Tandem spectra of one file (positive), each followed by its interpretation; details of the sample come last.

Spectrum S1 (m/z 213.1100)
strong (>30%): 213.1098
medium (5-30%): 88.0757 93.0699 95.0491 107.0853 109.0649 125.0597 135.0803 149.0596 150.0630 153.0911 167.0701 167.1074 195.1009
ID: Low-mass fragments fit 107.0853 C8H11+, 88.0757 C4H10NO+. Observed at 1.3 min.

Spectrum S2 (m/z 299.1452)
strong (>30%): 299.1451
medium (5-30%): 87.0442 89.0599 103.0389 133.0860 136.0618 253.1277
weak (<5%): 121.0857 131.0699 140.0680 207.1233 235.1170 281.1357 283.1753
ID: Tentative composition C13H24NaO6+. This scan alone may not settle the call. Estimated probability 0.66. Observed at 1.3 min.
Peak assignments: m/z 87.0442 C4H7O2+ | m/z 89.0599 C4H9O2+ | m/z 103.0389 C4H7O3+ | m/z 131.0699 C6H11O3+ | m/z 133.0860 C6H13O3+ | m/z 207.1233 C9H19O5+ loss of C4H5NaO | m/z 235.1170 C10H19O6+ loss of C3H5Na | m/z 281.1357 C13H22NaO5+ loss of H2O | m/z 299.1451 C13H24NaO6+ precursor

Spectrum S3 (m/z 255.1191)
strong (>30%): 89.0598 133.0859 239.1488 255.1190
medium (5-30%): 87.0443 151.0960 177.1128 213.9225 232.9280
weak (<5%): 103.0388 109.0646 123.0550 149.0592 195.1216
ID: Ion C11H20NaO5+, likely [M+Na]+ of C11H20O5; structure open. This scan alone may not settle the call. Estimated probability 0.71. Observed at 1.3 min.
Peak assignments: m/z 87.0443 C4H7O2+ | m/z 89.0598 C4H9O2+ | m/z 133.0859 C6H13O3+ | m/z 151.0960 C6H15O4+ | m/z 177.1128 C8H17O4+ loss of C3H3NaO | m/z 255.1190 C11H20NaO5+ precursor

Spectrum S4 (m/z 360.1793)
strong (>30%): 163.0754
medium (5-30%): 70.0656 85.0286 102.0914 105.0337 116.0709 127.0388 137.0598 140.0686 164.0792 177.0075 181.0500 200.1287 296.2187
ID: [M+NH4]+ of C20H22O5; best candidate, uncertain: Di(propylene glycol) dibenzoate, CC(COCC(C)OC(=O)c1ccccc1)OC(=O)c1ccccc1. Likely class: Benzene and substituted derivatives. Estimated probability 0.58. Observed at 1.3 min.
Chance of each structure for C20H22O5 [M+NH4]+: Di(propylene glycol) dibenzoate, CC(COCC(C)OC(=O)c1ccccc1)OC(=O)c1ccccc1 58% | 2-(2-benzoyloxypropoxy)propyl benzoate, CC(COC(=O)c1ccccc1)OCC(C)OC(=O)c1ccccc1 14% | 2-(1-benzoyloxypropan-2-yloxy)propyl benzoate, CC(COC(=O)c1ccccc1)OC(C)COC(=O)c1ccccc1 6% | 3-(3-benzoyloxypropoxy)propyl benzoate, O=C(OCCCOCCCOC(=O)c1ccccc1)c1ccccc1 4% | not listed 18%
Peak assignments: m/z 85.0286 C4H5O2+ | m/z 105.0337 C7H5O+ | m/z 127.0388 C6H7O3+ | m/z 137.0598 C8H9O2+ | m/z 163.0754 C10H11O2+ | m/z 181.0500 C9H9O4+ | m/z 200.1287 C10H18NO3+

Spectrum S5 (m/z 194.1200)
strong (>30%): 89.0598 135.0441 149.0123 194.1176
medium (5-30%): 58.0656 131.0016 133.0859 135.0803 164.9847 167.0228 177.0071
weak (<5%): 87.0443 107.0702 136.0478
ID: Ion C11H16NO2+, likely [M+H]+ of C11H15NO2; structure open. Observed at 1.3 min.

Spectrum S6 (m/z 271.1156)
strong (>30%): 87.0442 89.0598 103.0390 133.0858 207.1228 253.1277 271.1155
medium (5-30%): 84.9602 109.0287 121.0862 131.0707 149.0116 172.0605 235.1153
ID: Likely magnesium adduct ion: MgC13H20O3Na+. Estimated probability 0.53. Observed at 1.3 min.

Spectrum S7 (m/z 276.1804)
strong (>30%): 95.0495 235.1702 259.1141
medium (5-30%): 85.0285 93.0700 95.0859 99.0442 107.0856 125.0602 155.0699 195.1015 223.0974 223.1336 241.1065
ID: Tentative composition C13H26NO5+. Another ion of the same compound would help confirm this. Estimated probability 0.67. Observed at 1.3 min.
Peak assignments: m/z 85.0285 C4H5O2+ | m/z 93.0700 C7H9+ | m/z 95.0495 C6H7O+ | m/z 95.0859 C7H11+ | m/z 99.0442 C5H7O2+ | m/z 107.0856 C8H11+ | m/z 125.0602 C7H9O2+ | m/z 195.1015 C11H15O3+ loss of C2H11NO2 | m/z 223.1336 C13H19O3+ loss of 2 H2O + NH3

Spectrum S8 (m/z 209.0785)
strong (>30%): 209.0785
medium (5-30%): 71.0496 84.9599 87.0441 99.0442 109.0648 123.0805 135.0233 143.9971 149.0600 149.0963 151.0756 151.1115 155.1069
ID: The ion is C9H14NaO4+. Another ion of the same compound would help confirm this. Observed at 1.3 min.

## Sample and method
Species: Homo sapiens
MS platform: Q Exactive
Study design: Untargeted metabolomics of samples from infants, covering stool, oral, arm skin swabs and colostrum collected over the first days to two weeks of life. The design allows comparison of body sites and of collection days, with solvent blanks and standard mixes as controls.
Run details: extract: ethanol-water (9:1); material: feces; method: C18 reverse phase, positive ESI, Q Exactive; time: day 2
Tags: SEED, untargeted metabolomics, fecal
